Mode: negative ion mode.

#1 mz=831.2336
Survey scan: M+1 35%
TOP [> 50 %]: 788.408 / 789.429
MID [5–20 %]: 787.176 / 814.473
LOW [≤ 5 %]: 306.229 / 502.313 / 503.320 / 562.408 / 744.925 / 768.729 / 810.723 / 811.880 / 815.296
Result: Tentative composition C39H43O20-. This scan alone may not settle the call. Some main peaks are unassigned, so the spectrum may be mixed. Elutes at 3422 s. CE 35.

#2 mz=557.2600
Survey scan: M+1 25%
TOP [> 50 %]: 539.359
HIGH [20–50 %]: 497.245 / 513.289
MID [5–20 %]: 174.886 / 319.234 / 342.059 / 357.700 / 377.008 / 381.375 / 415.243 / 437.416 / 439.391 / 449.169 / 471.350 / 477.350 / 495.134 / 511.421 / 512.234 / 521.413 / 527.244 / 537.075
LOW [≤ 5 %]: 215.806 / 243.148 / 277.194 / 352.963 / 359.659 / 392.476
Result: Tentative composition C27H41O12-. Some main peaks are unassigned, so the spectrum may be mixed. Elutes at 3417 s. CE 35.

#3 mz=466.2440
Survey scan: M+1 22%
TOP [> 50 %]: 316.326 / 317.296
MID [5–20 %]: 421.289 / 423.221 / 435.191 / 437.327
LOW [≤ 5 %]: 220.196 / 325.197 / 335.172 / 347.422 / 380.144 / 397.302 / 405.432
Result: The ion is C24H36NO8-. This scan alone may not settle the call. Some main peaks are unassigned, so the spectrum may be mixed. Elutes at 3544 s. CE 35.

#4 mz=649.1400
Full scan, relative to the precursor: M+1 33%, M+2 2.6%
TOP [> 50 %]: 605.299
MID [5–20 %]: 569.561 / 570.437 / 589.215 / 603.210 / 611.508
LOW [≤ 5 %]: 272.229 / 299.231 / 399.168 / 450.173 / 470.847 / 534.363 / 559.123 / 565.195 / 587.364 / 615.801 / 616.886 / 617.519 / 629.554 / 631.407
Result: Tentative composition C29H29O17-. This scan alone may not settle the call. Some main peaks are unassigned, so the spectrum may be mixed. Elutes at 3553 s. CE 35.

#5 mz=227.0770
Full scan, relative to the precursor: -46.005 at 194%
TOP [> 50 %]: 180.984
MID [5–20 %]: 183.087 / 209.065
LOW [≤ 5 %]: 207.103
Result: Tentative composition C7H15O8-. Some main peaks are unassigned, so the spectrum may be mixed. Elutes at 3554 s. CE 35.

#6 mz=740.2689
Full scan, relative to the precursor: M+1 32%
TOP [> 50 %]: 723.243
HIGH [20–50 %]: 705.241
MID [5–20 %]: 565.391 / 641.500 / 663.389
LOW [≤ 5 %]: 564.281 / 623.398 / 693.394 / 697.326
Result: Neutral losses: NH3 to 723.243. Ranked ion formulas (unconfirmed): C38H43FNO13- 0.09. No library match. Elutes at 3422 s. CE 35.

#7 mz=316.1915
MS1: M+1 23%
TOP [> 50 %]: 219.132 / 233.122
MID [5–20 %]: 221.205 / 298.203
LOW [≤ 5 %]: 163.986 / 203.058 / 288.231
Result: Tentative composition C19H26NO3-. Some main peaks are unassigned, so the spectrum may be mixed. Elutes at 3551 s. CE 35.

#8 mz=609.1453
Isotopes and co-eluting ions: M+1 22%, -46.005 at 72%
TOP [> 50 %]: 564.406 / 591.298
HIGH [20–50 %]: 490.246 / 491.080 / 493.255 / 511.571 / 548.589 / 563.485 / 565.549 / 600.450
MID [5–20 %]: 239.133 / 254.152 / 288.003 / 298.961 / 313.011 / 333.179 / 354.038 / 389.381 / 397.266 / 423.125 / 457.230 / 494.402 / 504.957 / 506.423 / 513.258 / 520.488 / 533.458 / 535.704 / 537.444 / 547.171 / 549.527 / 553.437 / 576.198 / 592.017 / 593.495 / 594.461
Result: Tentative composition C27H29O16-. Some main peaks are unassigned, so the spectrum may be mixed. Elutes at 3442 s. CE 35.

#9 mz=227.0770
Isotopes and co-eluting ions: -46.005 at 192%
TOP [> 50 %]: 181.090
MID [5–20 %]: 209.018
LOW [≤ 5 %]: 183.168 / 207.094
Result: The ion is C7H15O8-. This ion alone may not settle the call. Some main peaks are unassigned, so the spectrum may be mixed. Elutes at 3444 s. CE 35.

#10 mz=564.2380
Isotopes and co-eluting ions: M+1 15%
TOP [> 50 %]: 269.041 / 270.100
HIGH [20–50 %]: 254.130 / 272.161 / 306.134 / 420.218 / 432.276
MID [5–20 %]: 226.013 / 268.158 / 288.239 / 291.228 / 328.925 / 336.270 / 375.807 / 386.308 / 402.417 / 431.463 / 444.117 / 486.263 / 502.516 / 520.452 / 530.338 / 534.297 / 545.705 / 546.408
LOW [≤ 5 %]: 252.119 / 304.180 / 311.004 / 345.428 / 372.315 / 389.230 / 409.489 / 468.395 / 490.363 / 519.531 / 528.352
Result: Ranked ion formulas (unconfirmed): C27H38N3O8S- 0.12. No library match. Elutes at 3541 s. CE 35.

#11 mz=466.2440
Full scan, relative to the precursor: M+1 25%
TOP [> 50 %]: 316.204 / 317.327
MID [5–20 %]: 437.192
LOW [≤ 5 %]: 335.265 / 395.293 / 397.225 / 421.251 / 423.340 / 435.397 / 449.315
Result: The ion is C24H36NO8-. This scan alone may not settle the call. Some main peaks are unassigned, so the spectrum may be mixed. Elutes at 3546 s. CE 35.

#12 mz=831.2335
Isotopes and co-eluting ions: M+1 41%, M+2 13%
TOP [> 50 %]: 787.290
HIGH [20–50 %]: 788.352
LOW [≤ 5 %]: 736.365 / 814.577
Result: Tentative composition C39H43O20-. This scan alone may not settle the call. Some main peaks are unassigned, so the spectrum may be mixed. Elutes at 3417 s. CE 35.

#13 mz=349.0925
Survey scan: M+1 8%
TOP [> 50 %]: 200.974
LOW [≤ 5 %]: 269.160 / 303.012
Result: Tentative composition C17H17O8-. This scan alone may not settle the call. Some main peaks are unassigned, so the spectrum may be mixed. Elutes at 3471 s. CE 35.

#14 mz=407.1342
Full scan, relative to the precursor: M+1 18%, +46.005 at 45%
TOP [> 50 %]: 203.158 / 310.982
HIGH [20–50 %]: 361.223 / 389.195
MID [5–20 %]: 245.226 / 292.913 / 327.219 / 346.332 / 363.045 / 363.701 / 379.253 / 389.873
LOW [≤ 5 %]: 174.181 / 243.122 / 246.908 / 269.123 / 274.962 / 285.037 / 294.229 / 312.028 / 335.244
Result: Tentative composition C20H23O9-. This scan alone may not settle the call. Some main peaks are unassigned, so the spectrum may be mixed. Elutes at 3476 s. CE 35.

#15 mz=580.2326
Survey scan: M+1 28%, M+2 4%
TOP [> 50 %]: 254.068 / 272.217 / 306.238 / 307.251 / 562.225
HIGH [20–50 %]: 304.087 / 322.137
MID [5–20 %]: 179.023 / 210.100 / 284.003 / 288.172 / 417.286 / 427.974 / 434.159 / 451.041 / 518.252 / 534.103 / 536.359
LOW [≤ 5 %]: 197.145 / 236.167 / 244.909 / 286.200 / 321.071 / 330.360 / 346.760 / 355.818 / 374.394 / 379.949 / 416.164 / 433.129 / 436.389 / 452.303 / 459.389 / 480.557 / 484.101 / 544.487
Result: Ranked ion formulas (unconfirmed): C27H38N3O9S- 0.43. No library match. Elutes at 3558 s. CE 35.

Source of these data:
Listed for the study as a whole: Petroselinum crispum, blank sample
Acquired on: LTQ-FT (Thermo Fisher Scientific)
Sample metadata: organism: Petroselinum crispum; treatment: cultivation shelf grown; cultivar: Paramount; tissue: root
Title: LC-MS analysis of parsley
Accession: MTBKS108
